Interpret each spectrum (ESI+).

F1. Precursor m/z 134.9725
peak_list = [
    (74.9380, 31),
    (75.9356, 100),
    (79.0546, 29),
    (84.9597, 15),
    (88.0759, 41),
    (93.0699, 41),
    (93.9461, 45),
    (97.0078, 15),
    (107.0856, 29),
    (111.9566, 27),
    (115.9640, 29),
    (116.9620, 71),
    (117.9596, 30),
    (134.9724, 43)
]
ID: Likely inorganic or metal-containing ion. It comes off at 0.2 min.

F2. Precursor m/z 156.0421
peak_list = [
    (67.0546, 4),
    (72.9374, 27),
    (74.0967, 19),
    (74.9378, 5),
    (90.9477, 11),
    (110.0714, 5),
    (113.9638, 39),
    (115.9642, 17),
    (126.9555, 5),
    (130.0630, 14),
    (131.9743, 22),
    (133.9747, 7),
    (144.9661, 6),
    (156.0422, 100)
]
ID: No confident match or formula. It comes off at 0.2 min.

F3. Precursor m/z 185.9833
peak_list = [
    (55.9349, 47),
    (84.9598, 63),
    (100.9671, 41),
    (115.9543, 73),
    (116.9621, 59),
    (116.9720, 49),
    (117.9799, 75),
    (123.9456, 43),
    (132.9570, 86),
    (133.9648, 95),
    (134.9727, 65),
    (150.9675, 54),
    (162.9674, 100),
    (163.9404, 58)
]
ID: Likely inorganic or metal-containing ion. It comes off at 0.2 min.

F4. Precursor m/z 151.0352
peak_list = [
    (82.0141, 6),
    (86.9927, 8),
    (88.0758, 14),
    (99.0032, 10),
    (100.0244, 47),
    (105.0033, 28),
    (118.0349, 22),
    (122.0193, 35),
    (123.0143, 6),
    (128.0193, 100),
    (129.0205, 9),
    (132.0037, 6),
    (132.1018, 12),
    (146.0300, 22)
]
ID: Probably not a sample metabolite as such: magnesium adduct ion, MgC5H7N2O2+. It comes off at 0.2 min.

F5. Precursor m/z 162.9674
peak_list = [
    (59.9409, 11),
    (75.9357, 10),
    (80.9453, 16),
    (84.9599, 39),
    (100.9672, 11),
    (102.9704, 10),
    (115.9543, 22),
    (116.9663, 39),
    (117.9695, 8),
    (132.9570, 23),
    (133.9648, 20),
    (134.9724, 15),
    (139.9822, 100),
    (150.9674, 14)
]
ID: Likely inorganic or metal-containing ion. It comes off at 0.2 min.

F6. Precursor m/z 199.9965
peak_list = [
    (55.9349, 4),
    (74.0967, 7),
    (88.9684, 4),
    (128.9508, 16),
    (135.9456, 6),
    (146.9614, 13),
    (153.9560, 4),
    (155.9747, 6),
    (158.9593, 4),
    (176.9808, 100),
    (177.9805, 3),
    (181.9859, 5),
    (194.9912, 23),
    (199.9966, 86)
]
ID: Likely inorganic or metal-containing ion. It comes off at 0.3 min.

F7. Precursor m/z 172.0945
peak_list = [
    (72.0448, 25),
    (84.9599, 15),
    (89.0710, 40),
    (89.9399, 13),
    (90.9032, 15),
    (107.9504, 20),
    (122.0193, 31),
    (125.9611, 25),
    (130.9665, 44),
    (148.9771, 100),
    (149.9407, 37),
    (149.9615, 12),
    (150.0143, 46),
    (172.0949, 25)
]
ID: Ion formula C6H15NNaO3+; adduct and structure open. Another ion of the same compound would help confirm this. Some main peaks are unassigned, so the spectrum may be mixed. It comes off at 0.3 min.

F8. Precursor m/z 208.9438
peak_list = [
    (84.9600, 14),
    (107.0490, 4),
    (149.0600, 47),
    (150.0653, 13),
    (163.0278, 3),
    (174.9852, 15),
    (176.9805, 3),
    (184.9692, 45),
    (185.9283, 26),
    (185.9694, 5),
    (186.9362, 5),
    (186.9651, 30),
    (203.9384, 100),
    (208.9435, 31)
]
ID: Likely inorganic or metal-containing ion. It comes off at 0.3 min.

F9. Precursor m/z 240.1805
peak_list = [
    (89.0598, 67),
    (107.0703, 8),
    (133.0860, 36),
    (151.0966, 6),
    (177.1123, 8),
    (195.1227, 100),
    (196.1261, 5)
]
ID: [M+NH4]+ of C10H22O5, probably 3,6,9,12-Tetraoxatetradecan-1-ol, CCOCCOCCOCCOCCO. Class: Organooxygen compounds. It comes off at 0.3 min.
Peaks:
m/z 195.1227 C8H19O5+ (loss of C2H7N)
m/z 177.1123 C8H17O4+ (loss of C2H9NO)
m/z 151.0966 C6H15O4+ (*OCCOCCOCCO)
m/z 107.0703 C4H11O3+ (*OCCOCCO)
m/z 89.0598 C4H9O2+
Candidates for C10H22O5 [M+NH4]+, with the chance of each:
3,6,9,12-Tetraoxatetradecan-1-ol, CCOCCOCCOCCOCCO, p=73%
not listed, p=27%

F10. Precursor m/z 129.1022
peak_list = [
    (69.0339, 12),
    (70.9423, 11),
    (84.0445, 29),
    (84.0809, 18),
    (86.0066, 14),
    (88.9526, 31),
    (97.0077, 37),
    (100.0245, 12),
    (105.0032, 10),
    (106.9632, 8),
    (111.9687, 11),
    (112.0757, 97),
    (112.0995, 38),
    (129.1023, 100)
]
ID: Likely formula C6H12N2O ([M+H]+, ion C6H13N2O+). It comes off at 0.3 min.
Peaks:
m/z 129.1023 precursor
m/z 112.0757 C6H10NO+ (loss of NH3)
m/z 84.0809 C5H10N+ (loss of CH3NO)
m/z 84.0445 C4H6NO+ (loss of C2H7N)
m/z 69.0339 C4H5O+ (loss of C2H8N2)
Candidates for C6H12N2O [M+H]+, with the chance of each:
4-Piperidinecarboxamide, NC(=O)C1CCNCC1, p=11%
Nipecotamide, NC(=O)C1CCCNC1, p=5%
not listed, p=84%

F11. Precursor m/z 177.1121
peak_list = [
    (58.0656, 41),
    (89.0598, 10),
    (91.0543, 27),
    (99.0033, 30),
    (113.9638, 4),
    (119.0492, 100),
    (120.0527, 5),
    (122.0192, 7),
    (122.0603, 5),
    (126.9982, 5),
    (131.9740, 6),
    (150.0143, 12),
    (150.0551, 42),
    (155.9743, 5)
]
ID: Tentative composition C8H17O4+. Some main peaks are unassigned, so the spectrum may be mixed. It comes off at 0.3 min.

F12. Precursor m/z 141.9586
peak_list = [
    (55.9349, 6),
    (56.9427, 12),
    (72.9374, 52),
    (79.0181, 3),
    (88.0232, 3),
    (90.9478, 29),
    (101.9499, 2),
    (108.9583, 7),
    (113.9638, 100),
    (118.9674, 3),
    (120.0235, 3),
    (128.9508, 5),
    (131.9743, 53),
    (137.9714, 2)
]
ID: Likely inorganic or metal-containing ion. It comes off at 0.3 min.

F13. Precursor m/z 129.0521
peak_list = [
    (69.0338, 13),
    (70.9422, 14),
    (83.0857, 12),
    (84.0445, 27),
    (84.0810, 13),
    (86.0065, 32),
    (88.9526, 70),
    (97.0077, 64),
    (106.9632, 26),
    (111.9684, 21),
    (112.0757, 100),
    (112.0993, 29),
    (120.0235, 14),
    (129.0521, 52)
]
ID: Low-mass fragments fit 84.0445 C4H6NO+. It comes off at 0.3 min.

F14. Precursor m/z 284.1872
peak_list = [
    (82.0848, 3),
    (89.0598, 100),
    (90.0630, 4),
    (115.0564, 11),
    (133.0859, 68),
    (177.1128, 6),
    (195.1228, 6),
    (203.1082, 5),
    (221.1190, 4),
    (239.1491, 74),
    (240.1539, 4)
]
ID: Low-mass fragments fit 133.0859 C6H13O3+, 89.0598 C4H9O2+. It comes off at 0.3 min.

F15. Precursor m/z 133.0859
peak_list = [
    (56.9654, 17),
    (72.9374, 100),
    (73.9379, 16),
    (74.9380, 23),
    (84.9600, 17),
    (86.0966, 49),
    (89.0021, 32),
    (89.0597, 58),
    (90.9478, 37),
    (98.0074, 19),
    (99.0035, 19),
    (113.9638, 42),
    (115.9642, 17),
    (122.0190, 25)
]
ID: Low-mass fragments fit 89.0597 C4H9O2+. It comes off at 0.3 min.

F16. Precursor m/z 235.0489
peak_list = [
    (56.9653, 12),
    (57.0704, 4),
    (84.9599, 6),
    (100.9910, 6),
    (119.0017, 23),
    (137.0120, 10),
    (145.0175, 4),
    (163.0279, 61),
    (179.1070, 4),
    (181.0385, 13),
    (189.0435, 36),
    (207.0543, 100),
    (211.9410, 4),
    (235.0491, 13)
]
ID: Likely metal adduct ion. It comes off at 0.3 min.

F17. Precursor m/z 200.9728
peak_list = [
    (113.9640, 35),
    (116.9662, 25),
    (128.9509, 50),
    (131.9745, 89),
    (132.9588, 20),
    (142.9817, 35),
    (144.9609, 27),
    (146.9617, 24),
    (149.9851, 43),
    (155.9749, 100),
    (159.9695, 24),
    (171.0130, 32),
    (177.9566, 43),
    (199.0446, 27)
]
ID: No confident match or formula. It comes off at 0.3 min.

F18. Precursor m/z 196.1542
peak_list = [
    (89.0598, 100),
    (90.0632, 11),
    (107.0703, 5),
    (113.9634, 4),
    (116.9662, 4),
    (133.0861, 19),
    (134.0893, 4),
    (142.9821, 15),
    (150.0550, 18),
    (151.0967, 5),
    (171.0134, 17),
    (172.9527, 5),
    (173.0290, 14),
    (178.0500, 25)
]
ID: Tentatively 2-[2-(2-Ethoxyethoxy)ethoxy]ethanol, CCOCCOCCOCCO or a related isomer (C8H18O4, [M+NH4]+). It comes off at 0.3 min.
Peaks:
m/z 151.0967 C6H15O4+ (loss of C2H7N)
m/z 133.0861 C6H13O3+ (loss of C2H9NO)
m/z 107.0703 C4H11O3+ (loss of C4H11NO)
m/z 89.0598 C4H9O2+
Candidates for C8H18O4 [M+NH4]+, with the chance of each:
2-[2-(2-Ethoxyethoxy)ethoxy]ethanol, CCOCCOCCOCCO, p=47%
not listed, p=53%

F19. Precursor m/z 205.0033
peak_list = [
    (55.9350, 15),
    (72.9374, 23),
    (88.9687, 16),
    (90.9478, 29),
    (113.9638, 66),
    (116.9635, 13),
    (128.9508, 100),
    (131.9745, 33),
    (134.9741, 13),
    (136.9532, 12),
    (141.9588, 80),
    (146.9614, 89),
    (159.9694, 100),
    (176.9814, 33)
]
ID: Likely inorganic or metal-containing ion. It comes off at 0.3 min.

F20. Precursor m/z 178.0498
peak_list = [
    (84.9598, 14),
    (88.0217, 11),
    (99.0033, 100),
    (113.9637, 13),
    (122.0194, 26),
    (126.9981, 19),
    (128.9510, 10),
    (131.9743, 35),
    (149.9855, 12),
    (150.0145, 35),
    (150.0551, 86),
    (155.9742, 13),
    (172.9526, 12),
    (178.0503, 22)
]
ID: Tentative composition C9H8NO3+. Some main peaks are unassigned, so the spectrum may be mixed. It comes off at 0.3 min.

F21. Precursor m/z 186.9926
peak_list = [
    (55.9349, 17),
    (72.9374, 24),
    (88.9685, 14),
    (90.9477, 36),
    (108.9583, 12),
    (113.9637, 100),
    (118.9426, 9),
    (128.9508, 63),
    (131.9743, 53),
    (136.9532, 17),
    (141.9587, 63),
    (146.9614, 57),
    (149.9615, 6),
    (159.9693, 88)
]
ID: Likely inorganic or metal-containing ion. It comes off at 0.3 min.

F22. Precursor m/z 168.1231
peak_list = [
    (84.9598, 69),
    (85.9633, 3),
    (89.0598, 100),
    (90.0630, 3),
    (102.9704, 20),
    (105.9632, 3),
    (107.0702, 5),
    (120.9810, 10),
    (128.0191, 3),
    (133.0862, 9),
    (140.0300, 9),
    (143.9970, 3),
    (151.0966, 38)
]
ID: [M+NH4]+ of C6H14O4, probably Triethylene glycol, OCCOCCOCCO. Class: Organooxygen compounds. It comes off at 0.4 min.
Peaks:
m/z 151.0966 C6H15O4+ (loss of NH3)
m/z 133.0862 C6H13O3+ (loss of H2O + NH3)
m/z 107.0702 C4H11O3+ (*OCCOCCO)
m/z 89.0598 C4H9O2+ (*CCOCCO)
Candidates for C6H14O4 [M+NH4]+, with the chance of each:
Triethylene glycol, OCCOCCOCCO, p=81%
not listed, p=19%

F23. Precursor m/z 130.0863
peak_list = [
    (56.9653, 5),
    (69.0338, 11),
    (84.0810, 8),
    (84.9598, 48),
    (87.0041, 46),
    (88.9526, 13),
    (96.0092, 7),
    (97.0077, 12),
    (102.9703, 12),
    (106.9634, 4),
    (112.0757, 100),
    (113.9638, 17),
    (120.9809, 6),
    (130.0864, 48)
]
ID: Likely formula C6H11NO2 ([M+H]+, ion C6H12NO2+). It comes off at 0.4 min.

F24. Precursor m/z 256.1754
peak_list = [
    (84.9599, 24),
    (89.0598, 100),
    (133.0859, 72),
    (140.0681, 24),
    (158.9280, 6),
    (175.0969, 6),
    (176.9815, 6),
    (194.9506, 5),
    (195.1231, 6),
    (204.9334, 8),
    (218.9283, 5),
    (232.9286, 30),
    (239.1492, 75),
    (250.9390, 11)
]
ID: [M+NH4]+ of C10H22O6, probably pentaethylene glycol, OCCOCCOCCOCCOCCO. Class: Organooxygen compounds. It comes off at 0.4 min.
Peaks:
m/z 239.1492 C10H23O6+ (loss of NH3)
m/z 195.1231 C8H19O5+ (*OCCOCCOCCOCCO)
m/z 175.0969 C8H15O4+ (loss of C2H11NO2)
m/z 133.0859 C6H13O3+ (*CCOCCOCCO)
m/z 89.0598 C4H9O2+ (*CCOCCO)
Candidates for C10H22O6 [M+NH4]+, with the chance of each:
pentaethylene glycol, OCCOCCOCCOCCOCCO, p=81%
not listed, p=19%

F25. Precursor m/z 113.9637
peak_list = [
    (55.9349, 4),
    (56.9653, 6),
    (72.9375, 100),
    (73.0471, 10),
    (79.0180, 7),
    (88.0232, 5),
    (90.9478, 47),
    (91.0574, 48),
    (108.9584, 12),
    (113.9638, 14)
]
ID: Probably not a sample metabolite as such: iron adduct ion, FeC2H4NO+. It comes off at 0.4 min.

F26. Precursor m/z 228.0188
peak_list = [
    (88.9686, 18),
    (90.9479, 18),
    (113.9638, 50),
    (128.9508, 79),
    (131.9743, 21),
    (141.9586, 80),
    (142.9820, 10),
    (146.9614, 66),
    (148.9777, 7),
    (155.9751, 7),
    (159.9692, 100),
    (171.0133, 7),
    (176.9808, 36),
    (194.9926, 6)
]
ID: Likely inorganic or metal-containing ion. It comes off at 0.4 min.

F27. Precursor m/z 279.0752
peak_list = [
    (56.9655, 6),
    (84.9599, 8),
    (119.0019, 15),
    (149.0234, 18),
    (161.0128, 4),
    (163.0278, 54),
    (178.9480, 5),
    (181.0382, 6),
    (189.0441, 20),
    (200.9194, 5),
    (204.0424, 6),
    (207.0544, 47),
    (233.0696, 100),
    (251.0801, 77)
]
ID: Likely metal adduct ion. It comes off at 0.4 min.

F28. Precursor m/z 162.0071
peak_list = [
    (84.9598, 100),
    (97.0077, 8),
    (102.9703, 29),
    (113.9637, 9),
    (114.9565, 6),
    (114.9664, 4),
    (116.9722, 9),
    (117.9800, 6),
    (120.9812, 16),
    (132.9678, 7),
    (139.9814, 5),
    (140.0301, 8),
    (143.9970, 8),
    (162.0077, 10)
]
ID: Likely inorganic or metal-containing ion. It comes off at 0.5 min.

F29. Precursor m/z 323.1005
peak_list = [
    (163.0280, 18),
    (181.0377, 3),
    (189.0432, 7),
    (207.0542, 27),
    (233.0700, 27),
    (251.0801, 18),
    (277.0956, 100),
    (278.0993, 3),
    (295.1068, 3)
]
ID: Likely metal adduct ion. It comes off at 0.6 min.

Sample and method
Mass spectrometer: Q Exactive
Preparation in this study: DDA LC-MS/MS on Q Exactive; plasma (NIST SRM 1950) alone or spiked with PEG or swab extract.
Method: DDA, Q Exactive
Run type: standard
Material: polyethylene glycol
Title: KendrickMassFilter EvaluationDataset PUBLIC
